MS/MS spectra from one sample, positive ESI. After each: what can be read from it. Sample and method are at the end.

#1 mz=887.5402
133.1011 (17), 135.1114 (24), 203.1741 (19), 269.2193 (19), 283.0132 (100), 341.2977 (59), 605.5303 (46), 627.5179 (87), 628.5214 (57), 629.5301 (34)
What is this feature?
Formula: undetermined. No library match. RT = 744 s

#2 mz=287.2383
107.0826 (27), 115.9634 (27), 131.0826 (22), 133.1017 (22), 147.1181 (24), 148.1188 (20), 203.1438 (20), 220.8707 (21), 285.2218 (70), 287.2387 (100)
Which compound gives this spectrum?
Formula: undetermined. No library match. RT = 777 s

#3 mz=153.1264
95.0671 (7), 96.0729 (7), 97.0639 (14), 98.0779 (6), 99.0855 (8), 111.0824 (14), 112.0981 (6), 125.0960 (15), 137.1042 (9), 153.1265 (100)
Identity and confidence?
Ion formula probably C10H17O+. RT = 918 s

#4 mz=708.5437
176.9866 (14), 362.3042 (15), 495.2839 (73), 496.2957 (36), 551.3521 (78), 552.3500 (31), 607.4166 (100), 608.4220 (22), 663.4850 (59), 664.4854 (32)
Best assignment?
Precursor loses C2H7N to 663.4850. Formula candidates: C41H74NO8+ (score 0.09, explains 73%). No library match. RT = 769 s

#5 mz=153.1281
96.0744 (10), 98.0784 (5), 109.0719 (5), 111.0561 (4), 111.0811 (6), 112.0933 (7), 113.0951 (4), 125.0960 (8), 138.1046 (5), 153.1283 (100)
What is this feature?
Ion formula probably C10H17O+. This scan alone may not settle the call. RT = 950 s

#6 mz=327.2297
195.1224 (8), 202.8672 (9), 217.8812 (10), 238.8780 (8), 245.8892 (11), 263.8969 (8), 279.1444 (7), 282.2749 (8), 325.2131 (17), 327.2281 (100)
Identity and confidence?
Ion formula probably C22H31O2+. This scan alone may not settle the call. RT = 804 s

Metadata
Instrument: maXis
Run details: method: aqueous extract, maXis; run type: blank
Project: Human dataset
Accession: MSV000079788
